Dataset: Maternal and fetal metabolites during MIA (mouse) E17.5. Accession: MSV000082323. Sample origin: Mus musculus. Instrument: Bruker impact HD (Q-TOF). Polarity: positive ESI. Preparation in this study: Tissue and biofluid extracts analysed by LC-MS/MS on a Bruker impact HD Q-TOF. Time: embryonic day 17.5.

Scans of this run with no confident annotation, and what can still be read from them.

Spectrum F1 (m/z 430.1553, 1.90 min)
88.0321=5.62;119.0380=5.02;136.0600=100.00;137.0643=9.23;145.0461=6.63;152.9445=6.02;186.9636=5.42;207.0813=5.82;215.1577=6.83;239.0651=5.22 C10H11N2O5+;252.0471=6.43 C11H10NO6+;262.9891=5.42;268.0983=16.87;274.9764=6.02;281.2376=5.82;286.0399=5.22 C8H8N5O7+;288.0882=4.42;337.0923=5.02;338.0175=5.82;352.0181=4.62;371.8358=4.82;430.1572=32.74 C16H24N5O9+ (precursor)
Best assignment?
Ion formula probably C16H24N5O9+.

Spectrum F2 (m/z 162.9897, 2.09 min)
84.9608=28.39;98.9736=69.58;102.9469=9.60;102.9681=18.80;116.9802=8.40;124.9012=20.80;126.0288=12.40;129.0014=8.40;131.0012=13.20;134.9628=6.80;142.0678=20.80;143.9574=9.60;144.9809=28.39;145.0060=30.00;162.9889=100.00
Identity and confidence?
Likely inorganic or metal-containing ion.

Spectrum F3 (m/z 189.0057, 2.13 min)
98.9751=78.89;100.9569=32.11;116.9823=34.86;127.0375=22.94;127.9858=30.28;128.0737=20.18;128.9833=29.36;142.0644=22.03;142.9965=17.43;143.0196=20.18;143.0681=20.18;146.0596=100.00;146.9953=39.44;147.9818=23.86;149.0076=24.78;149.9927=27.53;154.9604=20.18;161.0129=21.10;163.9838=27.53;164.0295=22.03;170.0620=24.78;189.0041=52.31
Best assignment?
Losses from the precursor: C2H2O to 146.9953, C2H4O2 to 128.9833.

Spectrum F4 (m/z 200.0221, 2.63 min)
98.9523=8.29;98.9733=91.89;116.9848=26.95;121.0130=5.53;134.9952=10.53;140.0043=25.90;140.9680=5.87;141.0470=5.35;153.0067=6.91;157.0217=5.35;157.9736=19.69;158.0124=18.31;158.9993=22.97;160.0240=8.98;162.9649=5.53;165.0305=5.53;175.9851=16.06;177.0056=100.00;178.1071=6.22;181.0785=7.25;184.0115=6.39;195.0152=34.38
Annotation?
Probably not a sample metabolite as such: calcium adduct ion, CaC6H10NO4+.

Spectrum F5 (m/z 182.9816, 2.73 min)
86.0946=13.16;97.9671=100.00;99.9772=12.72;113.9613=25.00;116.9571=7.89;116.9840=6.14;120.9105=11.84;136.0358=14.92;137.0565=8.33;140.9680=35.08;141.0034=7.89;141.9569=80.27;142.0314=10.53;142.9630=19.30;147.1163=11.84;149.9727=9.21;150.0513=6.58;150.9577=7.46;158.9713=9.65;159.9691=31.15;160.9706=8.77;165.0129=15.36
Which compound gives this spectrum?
Unknown.

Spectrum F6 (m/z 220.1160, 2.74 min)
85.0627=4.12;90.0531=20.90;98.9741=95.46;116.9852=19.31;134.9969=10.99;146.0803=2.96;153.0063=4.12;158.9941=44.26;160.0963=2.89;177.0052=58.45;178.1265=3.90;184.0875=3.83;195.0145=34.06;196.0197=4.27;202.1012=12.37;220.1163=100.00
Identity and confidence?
Composition C9H18NO5+; not identified further. Much of the strong signal is not assigned to this ion.

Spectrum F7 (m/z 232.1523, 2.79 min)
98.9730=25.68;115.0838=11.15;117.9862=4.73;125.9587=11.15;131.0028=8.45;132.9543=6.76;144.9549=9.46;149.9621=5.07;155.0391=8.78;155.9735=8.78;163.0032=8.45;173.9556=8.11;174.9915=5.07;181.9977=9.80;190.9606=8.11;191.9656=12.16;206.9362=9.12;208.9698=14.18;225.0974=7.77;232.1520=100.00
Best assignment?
Ion formula probably C11H22NO4+. This scan alone may not settle the call.

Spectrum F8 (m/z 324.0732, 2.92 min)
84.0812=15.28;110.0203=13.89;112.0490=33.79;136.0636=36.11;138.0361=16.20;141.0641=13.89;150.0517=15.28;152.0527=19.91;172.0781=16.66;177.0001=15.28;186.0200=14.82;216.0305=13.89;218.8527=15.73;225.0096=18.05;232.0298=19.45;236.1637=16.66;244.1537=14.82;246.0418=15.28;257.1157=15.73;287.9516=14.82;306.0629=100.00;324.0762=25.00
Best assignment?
Low-mass fragments fit 141.0641 C6H9N2O2+, 112.0490 C4H6N3O+.

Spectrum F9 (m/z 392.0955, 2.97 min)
97.0274=10.26 C5H5O2+;135.0291=12.81 C5H3N4O+;152.0557=100.00 C5H6N5O+;153.0556=6.38;392.0996=8.19
Annotation?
C12H19N5O8P+; most likely C12H18N5O8P as [M+H]+. No structure assigned.
Chance of each structure for C12H18N5O8P [M+H]+: 5% CCOP(=O)(O)OCC1OC(n2cnc3c(=O)[nH]c(N)nc32)C(O)C1O (in silico); 4% CCOP(=O)(O)OC1C(CO)OC(n2cnc3c(=O)[nH]c(N)nc32)C1O; 3% CCC1(n2cnc3c(=O)[nH]c(N)nc32)OC(CO)C(OP(=O)(O)O)C1O; 88% none of these

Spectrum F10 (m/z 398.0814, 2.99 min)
97.0270=6.70 C5H5O2+;136.0625=35.57;148.9959=42.04;158.0428=23.22;213.0788=6.27;232.0785=6.70;250.0902=12.98;263.0269=9.00;268.0777=47.71;272.0751=10.25;290.0891=6.90 C10H17N3O5P+;298.0165=6.49;313.2049=6.27;320.7288=6.70;324.9815=5.86;337.9731=6.49;338.8280=7.32;380.0772=7.11;380.1211=6.07;386.1701=6.49;389.1709=6.27;398.0822=100.00 C12H18N5NaO7P+ (precursor)
Best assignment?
C12H18N5NaO7P+; most likely C12H18N5O7P as [M+Na]+. No structure assigned.
Chance of each structure for C12H18N5O7P [M+Na]+: 30% CCOP(=O)(O)OCC1OC(n2cnc3c(N)ncnc32)C(O)C1O; 23% COP(=O)(OC)OCC1OC(n2cnc3c(N)ncnc32)C(O)C1O; 7% Nc1ncnc2c1ncn2C1OC(COCCP(=O)(O)O)C(O)C1O; 5% CCOC1C(O)C(COP(=O)(O)O)OC1n1cnc2c(N)ncnc21; 35% none of these

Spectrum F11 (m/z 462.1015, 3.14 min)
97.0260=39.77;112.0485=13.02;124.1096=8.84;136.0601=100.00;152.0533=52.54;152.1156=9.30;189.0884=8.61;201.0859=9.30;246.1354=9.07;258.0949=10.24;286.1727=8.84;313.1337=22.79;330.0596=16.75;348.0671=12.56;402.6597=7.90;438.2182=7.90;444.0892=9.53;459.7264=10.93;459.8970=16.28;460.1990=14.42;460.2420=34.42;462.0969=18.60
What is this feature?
Losses from the precursor: C5H8O4 to 330.0596. Low-mass fragments fit 112.0485 C4H6N3O+.

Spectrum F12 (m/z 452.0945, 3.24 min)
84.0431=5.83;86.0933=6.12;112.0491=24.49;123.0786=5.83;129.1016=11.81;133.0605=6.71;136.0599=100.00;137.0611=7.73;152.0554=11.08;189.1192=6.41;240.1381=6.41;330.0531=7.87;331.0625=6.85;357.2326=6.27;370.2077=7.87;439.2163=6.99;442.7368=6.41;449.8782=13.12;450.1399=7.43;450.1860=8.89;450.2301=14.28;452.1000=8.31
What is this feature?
Low-mass fragments fit 129.1016 C6H13N2O+, 84.0431 C4H6NO+.

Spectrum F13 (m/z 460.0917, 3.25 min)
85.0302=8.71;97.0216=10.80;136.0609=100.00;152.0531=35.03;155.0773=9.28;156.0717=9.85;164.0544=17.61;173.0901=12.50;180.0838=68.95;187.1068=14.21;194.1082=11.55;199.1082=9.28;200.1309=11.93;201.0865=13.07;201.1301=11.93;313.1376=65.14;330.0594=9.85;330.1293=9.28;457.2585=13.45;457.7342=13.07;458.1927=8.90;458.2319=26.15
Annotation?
Candidate ion formulas, none certain: C22H17F3N3O3S+ (score 0.57, explains 86%). Low-mass fragments fit 173.0901 C7H13N2O3+.

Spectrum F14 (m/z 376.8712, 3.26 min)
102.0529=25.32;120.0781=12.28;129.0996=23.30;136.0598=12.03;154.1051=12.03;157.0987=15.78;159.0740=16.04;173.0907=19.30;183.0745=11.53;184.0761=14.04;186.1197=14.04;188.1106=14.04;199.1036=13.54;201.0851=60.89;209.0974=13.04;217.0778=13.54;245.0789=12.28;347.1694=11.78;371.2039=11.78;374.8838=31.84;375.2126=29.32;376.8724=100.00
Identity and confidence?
Low-mass fragments fit 102.0529 C4H8NO2+.

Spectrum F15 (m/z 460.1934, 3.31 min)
112.0506=8.64;129.1011=5.90 C6H13N2O+;136.0612=17.04 C5H6N5+;155.0795=4.38 C7H11N2O2+;169.0949=3.36;179.0782=3.11;180.0864=26.42 C7H10N5O+;181.0917=4.91;187.1066=3.40;194.1026=11.10 C8H12N5O+;203.1008=5.08;313.0952=3.20;313.1399=100.00;314.1421=24.12;315.1430=3.56;457.2556=10.11;457.7641=10.77;458.2497=11.96;460.1951=33.54 C20H26N7O6+ (precursor)
Which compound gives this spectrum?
[M+H]+ of C20H25N7O6, probably 5-methyltetrahydrofolic acid, CN1c2c(nc(N)[nH]c2=O)NCC1CNc1ccc(C(=O)NC(CCC(=O)O)C(=O)O)cc1. Class: Pteridines and derivatives.
Chance of each structure for C20H25N7O6 [M+H]+: 73% 5-methyltetrahydrofolic acid, CN1c2c(nc(N)[nH]c2=O)NCC1CNc1ccc(C(=O)NC(CCC(=O)O)C(=O)O)cc1; 27% none of these

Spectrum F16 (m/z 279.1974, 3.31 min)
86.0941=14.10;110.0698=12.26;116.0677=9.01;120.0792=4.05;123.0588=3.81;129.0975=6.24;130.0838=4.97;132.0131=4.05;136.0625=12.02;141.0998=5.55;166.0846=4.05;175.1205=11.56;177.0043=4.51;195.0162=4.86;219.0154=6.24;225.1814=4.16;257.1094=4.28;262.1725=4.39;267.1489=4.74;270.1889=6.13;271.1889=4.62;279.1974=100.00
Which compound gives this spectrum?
No annotation.

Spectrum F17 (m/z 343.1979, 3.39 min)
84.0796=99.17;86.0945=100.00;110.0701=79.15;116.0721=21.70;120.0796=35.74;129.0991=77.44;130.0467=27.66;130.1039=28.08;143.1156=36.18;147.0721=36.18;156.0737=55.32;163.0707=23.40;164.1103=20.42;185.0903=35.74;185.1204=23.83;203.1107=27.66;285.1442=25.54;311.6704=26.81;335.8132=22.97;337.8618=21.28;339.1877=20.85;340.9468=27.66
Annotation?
Low-mass fragments fit 120.0796 C8H10N+, 84.0796 C5H10N+.

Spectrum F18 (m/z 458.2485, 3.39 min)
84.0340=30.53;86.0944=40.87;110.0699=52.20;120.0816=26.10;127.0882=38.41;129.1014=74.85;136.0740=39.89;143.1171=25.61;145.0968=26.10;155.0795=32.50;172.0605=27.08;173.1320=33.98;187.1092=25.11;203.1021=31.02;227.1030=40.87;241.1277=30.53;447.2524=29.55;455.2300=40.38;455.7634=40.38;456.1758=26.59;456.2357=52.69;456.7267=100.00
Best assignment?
Low-mass fragments fit 173.1320 C13H17+, 143.1171 C7H15N2O+.

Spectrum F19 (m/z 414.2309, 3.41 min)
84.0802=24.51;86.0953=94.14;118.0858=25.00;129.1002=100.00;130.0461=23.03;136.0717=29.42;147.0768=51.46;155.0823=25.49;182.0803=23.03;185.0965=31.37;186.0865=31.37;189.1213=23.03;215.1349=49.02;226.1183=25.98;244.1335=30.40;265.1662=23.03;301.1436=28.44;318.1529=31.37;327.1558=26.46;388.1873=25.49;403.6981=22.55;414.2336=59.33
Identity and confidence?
Low-mass fragments fit 118.0858 C5H12NO2+, 86.0953 C5H12N+, 84.0802 C5H10N+.

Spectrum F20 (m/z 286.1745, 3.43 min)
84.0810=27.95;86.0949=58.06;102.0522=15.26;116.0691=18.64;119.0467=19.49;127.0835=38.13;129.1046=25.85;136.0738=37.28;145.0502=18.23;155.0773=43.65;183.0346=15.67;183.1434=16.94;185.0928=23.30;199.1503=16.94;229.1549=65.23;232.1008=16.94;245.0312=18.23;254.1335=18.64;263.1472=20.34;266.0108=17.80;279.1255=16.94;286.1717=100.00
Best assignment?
Low-mass fragments fit 116.0691 C5H10NO2+, 86.0949 C5H12N+, 84.0810 C5H10N+.

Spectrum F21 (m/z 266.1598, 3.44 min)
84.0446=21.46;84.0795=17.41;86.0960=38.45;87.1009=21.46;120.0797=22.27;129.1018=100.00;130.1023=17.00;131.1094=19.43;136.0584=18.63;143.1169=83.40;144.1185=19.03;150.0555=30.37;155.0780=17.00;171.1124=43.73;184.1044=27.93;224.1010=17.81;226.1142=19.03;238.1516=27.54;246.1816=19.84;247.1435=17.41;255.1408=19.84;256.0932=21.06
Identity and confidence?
Losses from the precursor: C6H12O6 to 86.0960. Low-mass fragments fit 129.1018 C6H13N2O+, 120.0797 C8H10N+, 86.0960 C5H12N+, 84.0795 C5H10N+.

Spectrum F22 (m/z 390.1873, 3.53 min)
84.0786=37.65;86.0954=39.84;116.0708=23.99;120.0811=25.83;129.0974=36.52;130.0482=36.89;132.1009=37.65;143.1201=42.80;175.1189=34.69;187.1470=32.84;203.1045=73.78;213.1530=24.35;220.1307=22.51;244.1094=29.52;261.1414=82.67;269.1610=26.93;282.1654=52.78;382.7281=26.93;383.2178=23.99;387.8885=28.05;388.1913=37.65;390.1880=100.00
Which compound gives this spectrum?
Low-mass fragments fit 130.0482 C5H8NO3+, 86.0954 C5H12N+.
